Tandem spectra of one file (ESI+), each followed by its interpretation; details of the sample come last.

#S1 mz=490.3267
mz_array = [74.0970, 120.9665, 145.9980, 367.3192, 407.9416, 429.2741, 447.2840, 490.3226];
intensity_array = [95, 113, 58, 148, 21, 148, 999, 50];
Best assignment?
Composition C23H50NNaO6P+; not identified further. Observed at 623 s.

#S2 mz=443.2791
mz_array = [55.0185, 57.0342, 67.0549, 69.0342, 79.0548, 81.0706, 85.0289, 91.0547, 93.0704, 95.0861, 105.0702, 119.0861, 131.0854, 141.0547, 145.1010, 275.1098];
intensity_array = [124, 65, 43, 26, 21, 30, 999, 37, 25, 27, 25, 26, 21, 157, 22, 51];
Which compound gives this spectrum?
Tentative formulas, best first: C27H39O5+ (score 0.77, explains 72%). If C27H39O5+: main product ions: 141.0547 C7H9O3+, 85.0289 C4H5O2+, 67.0549 C5H7+, 57.0342 C3H5O+, 55.0185 C3H3O+. Observed at 624 s.

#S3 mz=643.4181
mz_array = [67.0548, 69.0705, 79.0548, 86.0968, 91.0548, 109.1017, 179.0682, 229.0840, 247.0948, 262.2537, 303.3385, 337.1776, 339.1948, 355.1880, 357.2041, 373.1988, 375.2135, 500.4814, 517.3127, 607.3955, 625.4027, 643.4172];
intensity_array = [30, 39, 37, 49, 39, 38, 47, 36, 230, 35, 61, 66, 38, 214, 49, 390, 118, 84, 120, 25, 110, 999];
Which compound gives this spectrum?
Small ions: 109.1017 C8H13+, 91.0548 C7H7+, 86.0968 C5H12N+, 79.0548 C6H7+, 69.0705 C5H9+, 67.0548 C5H7+. Observed at 625 s.

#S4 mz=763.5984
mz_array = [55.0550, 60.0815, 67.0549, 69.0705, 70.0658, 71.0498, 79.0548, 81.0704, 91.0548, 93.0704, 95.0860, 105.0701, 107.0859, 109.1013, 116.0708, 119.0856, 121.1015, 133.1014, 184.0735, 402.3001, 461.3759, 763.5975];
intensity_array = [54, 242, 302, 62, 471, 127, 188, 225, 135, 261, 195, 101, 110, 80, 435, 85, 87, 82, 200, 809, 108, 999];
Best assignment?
Small ions: 133.1014 C10H13+, 121.1015 C9H13+, 119.0856 C9H11+, 116.0708 C5H10NO2+, 109.1013 C8H13+, 107.0859 C8H11+, 105.0701 C8H9+, 95.0860 C7H11+, 93.0704 C7H9+, 91.0548 C7H7+, 81.0704 C6H9+, 79.0548 C6H7+, 71.0498 C4H7O+, 70.0658 C4H8N+, 69.0705 C5H9+, 67.0549 C5H7+. Possible markers: 91.0548 (benzyl or tropylium), 70.0658 (proline immonium). Observed at 631 s.

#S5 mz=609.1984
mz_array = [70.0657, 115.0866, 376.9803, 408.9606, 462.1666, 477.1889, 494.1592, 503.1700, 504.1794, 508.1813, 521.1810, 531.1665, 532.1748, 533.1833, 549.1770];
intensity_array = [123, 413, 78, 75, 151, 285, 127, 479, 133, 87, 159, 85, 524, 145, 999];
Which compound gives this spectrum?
Small ions: 115.0866 C5H11N2O+, 70.0657 C4H8N+. Observed at 632 s.

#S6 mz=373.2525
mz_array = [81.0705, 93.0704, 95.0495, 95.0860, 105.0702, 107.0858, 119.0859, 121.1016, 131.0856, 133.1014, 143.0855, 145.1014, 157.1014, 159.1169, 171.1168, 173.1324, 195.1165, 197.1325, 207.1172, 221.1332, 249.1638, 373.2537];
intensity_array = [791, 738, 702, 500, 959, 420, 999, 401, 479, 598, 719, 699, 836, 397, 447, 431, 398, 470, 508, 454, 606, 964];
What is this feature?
Tentative formulas, best first: C27H33O+ (score 0.81, explains 87%). If C27H33O+: fragment formulas: 249.1638 C19H21+, 221.1332 C17H17+, 207.1172 C16H15+, 197.1325 C15H17+, 195.1165 C15H15+, 173.1324 C13H17+, 171.1168 C13H15+, 159.1169 C12H15+, 157.1014 C12H13+, 145.1014 C11H13+, 143.0855 C11H11+, 133.1014 C10H13+, 131.0856 C10H11+, 121.1016 C9H13+, 119.0859 C9H11+, 107.0858 C8H11+, 105.0702 C8H9+, 95.0860 C7H11+, 95.0495 C6H7O+, 93.0704 C7H9+, 81.0705 C6H9+. Observed at 633 s.

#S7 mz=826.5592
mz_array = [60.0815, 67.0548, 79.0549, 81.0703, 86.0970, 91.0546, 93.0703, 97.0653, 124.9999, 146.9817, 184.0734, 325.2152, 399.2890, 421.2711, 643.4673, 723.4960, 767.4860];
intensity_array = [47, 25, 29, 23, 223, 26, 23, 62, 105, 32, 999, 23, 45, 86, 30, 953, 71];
ion = ["C3H10N+", "", "", "", "C5H12N+", "", "", "C6H9O+", "C2H6O4P+", "", "C5H15NO4P+", "", "C19H44O6P+", "", "", "C41H72O8P+", "C42H72O10P+ (C3H9N lost)"]
Best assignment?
Best ion formula, uncertain: C45H81NO10P+. Confidence 0.58. Observed at 633 s.

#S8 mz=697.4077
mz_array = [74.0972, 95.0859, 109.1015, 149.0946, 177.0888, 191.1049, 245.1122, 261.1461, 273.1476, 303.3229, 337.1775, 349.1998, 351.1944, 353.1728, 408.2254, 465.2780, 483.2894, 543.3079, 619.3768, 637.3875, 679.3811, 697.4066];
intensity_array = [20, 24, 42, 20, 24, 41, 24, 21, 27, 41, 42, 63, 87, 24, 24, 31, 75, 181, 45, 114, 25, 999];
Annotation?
Precursor loses C2H4O2 to 637.3875. Small ions: 109.1015 C8H13+, 95.0859 C7H11+. Observed at 634 s.

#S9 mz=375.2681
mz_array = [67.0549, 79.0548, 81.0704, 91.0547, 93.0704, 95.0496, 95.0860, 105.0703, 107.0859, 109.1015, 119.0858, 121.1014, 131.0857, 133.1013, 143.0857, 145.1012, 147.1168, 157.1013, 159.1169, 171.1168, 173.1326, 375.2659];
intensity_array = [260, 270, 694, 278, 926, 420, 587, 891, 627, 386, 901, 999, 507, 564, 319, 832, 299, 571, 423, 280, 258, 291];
ion = ["C5H7+", "C6H7+", "C6H9+", "C7H7+", "C7H9+", "C6H7O+", "C7H11+", "C8H9+", "C8H11+", "C8H13+", "C9H11+", "C9H13+", "C10H11+", "C10H13+", "C11H11+", "C11H13+", "C11H15+", "C12H13+", "C12H15+", "C13H15+", "C13H17+", "precursor"]
Identity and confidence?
Best ion formula, uncertain: C27H35O+. Confidence 0.74. Observed at 635 s.
Candidates, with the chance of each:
3-hydroxy-10'-apo-alpha-carotenal, CC(C=CC=O)=CC=CC=C(C)C=CC=C(C)C=CC1C(C)=CC(O)CC1(C)C as [M+H-H2O]+ (13%)
CC(C=CC=O)=CC=CC=C(C)C=CC=C(C)C=CC1C(C)=CC=CC1(C)C as [M+H]+ (in silico) (9%)
something else (78%)

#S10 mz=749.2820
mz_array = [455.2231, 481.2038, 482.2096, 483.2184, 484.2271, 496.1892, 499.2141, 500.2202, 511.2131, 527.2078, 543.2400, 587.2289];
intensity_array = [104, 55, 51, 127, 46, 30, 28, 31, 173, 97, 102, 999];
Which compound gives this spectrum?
Tentative formulas, best first: C40H45O14+ (score 0.19, explains 95%). Observed at 635 s.

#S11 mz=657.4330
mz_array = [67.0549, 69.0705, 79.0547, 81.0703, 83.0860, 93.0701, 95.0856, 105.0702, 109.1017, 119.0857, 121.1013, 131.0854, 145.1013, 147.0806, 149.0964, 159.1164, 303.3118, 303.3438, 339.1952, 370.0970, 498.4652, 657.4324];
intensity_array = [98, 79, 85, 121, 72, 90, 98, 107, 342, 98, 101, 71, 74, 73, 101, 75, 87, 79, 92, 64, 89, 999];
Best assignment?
Small ions: 149.0964 C10H13O+, 147.0806 C10H11O+, 145.1013 C11H13+, 121.1013 C9H13+, 119.0857 C9H11+, 109.1017 C8H13+, 105.0702 C8H9+, 95.0856 C7H11+, 93.0701 C7H9+, 83.0860 C6H11+, 81.0703 C6H9+, 79.0547 C6H7+, 69.0705 C5H9+. Observed at 638 s.

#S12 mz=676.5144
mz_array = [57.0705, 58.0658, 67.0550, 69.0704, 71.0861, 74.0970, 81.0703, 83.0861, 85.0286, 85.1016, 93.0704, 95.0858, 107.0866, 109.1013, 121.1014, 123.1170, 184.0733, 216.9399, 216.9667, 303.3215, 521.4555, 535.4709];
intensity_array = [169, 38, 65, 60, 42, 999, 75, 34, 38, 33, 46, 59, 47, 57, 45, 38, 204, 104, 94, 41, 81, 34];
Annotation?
Small ions: 109.1013 C8H13+, 95.0858 C7H11+, 81.0703 C6H9+, 74.0970 C4H12N+, 69.0704 C5H9+, 57.0705 C4H9+. Observed at 640 s.

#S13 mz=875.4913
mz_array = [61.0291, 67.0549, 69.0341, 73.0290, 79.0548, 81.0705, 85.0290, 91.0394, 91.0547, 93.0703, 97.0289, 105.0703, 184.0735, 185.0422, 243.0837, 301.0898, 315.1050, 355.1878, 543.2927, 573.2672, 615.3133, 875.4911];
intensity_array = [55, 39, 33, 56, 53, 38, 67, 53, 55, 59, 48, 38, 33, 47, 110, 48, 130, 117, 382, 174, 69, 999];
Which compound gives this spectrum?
Small ions: 105.0703 C8H9+, 97.0289 C5H5O2+, 93.0703 C7H9+, 91.0547 C7H7+, 91.0394 C3H7O3+, 85.0290 C4H5O2+, 81.0705 C6H9+, 79.0548 C6H7+, 73.0290 C3H5O2+, 69.0341 C4H5O+, 67.0549 C5H7+. Observed at 640 s.

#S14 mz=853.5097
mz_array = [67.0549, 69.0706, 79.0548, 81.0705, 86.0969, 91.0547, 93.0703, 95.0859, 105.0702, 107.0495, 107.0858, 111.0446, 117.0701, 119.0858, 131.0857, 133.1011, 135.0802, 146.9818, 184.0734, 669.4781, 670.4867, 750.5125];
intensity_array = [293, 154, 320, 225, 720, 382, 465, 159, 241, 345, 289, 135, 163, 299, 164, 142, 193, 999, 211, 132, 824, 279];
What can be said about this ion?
Small ions: 133.1011 C10H13+, 131.0857 C10H11+, 119.0858 C9H11+, 117.0701 C9H9+, 111.0446 C6H7O2+, 107.0858 C8H11+, 107.0495 C7H7O+, 105.0702 C8H9+, 95.0859 C7H11+, 93.0703 C7H9+, 91.0547 C7H7+, 86.0969 C5H12N+, 81.0705 C6H9+, 79.0548 C6H7+, 67.0549 C5H7+. Possible markers: 91.0547 (benzyl or tropylium). Observed at 641 s.

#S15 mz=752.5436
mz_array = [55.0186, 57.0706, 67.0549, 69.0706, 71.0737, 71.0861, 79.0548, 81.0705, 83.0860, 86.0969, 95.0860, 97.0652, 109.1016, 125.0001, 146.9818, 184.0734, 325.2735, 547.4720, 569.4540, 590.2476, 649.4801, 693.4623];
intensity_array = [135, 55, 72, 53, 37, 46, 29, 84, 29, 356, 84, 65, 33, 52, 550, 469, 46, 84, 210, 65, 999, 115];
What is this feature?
Small ions: 97.0652 C6H9O+, 95.0860 C7H11+, 86.0969 C5H12N+, 81.0705 C6H9+, 67.0549 C5H7+. Observed at 641 s.

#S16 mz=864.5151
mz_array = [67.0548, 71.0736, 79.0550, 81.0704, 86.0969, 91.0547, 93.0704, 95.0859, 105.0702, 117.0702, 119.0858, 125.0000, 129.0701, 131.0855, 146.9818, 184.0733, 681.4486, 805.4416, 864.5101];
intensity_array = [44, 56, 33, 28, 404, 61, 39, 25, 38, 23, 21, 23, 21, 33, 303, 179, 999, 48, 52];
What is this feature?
Small ions: 91.0547 C7H7+, 86.0969 C5H12N+. Observed at 642 s.

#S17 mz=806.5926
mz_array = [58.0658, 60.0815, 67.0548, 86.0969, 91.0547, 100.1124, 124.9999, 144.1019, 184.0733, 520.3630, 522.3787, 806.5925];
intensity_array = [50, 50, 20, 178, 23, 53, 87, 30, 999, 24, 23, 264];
ion = ["C3H8N+", "C3H10N+", "", "C5H12N+", "", "C6H14N+", "C2H6O4P+", "", "C5H15NO4P+", "", "", "precursor"]
Annotation?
A weak lead: PC 35:1;O2, C43H84NO10P, [M+H]+. Confidence 0.56. Observed at 642 s.

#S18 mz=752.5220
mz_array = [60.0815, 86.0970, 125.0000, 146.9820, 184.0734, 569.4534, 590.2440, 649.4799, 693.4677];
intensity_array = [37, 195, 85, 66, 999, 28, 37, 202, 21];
ion = ["", "C5H12N+", "C2H6O4P+", "", "C5H15NO4P+", "", "", "", ""]
Best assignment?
Best ion formula, uncertain: C42H75NO8P+. Confidence 0.70. Observed at 643 s.

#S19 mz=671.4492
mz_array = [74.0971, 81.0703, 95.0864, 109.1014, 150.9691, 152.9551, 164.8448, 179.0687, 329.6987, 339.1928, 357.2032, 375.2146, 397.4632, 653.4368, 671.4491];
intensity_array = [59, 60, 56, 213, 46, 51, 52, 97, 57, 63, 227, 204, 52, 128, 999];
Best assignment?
Small ions: 109.1014 C8H13+, 81.0703 C6H9+. Observed at 644 s.

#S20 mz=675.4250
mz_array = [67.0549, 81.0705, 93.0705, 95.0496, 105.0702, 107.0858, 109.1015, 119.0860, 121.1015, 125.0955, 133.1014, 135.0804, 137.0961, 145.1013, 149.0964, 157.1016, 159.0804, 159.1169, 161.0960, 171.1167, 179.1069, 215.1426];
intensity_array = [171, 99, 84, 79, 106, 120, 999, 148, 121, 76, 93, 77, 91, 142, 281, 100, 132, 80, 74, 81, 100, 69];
ion = ["C5H7+", "C6H9+", "C7H9+", "C6H7O+", "C8H9+", "C8H11+", "C8H13+", "C9H11+", "C9H13+", "C8H13O+", "C10H13+", "C9H11O+", "C9H13O+", "C11H13+", "C10H13O+", "C12H13+", "C11H11O+", "C12H15+", "C11H13O+", "C13H15+", "C11H15O2+", ""]
Identity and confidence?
Tentatively CC(=O)OC1CC(C)(C)C(=C=CC(=CC=CC(C)=CC=CC=C(C)C=CC=C(C)C(=O)CC23OC2(C)CC(O)CC3(C)C)CO)C(C)(O)C1 or a related isomer (C42H58O7, [M+H]+). Confidence 0.52. Observed at 646 s.
Candidates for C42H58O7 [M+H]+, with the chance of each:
CC(=O)OC1CC(C)(C)C(=C=CC(=CC=CC(C)=CC=CC=C(C)C=CC=C(C)C(=O)CC23OC2(C)CC(O)CC3(C)C)CO)C(C)(O)C1 (26%)
CC(=O)OC1CC(C)(C)C(=C2OC2C(C)=CC=CC(C)=CC=CC=C(C)C=CC=C(C)C(=O)CC23OC2(C)CC(O)CC3(C)C)C(C)(O)C1 (4%)
something else (70%)

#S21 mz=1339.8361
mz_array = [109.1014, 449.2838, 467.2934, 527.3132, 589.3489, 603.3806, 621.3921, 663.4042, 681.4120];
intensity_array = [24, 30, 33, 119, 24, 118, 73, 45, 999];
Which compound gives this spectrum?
Composition C84H116NaO12+; not identified further. Much of the strong signal is not assigned to this ion. Observed at 647 s.

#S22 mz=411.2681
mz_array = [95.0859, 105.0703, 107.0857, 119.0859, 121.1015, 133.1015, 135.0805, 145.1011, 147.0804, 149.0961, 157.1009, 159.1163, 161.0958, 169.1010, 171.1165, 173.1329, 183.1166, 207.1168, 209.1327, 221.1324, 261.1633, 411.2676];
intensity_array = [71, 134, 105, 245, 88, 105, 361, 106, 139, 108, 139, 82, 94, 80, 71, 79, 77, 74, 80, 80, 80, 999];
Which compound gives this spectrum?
Small ions: 173.1329 C13H17+, 149.0961 C10H13O+, 135.0805 C9H11O+, 133.1015 C10H13+, 121.1015 C9H13+, 119.0859 C9H11+, 107.0857 C8H11+, 105.0703 C8H9+, 95.0859 C7H11+. Observed at 647 s.

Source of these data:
Source given for the study: environmental samples
MS platform: Q Exactive HF
Preparation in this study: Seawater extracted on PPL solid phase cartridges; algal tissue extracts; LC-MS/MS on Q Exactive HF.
Setting: kelp forest site 1
Material: algal tissue extract
Study: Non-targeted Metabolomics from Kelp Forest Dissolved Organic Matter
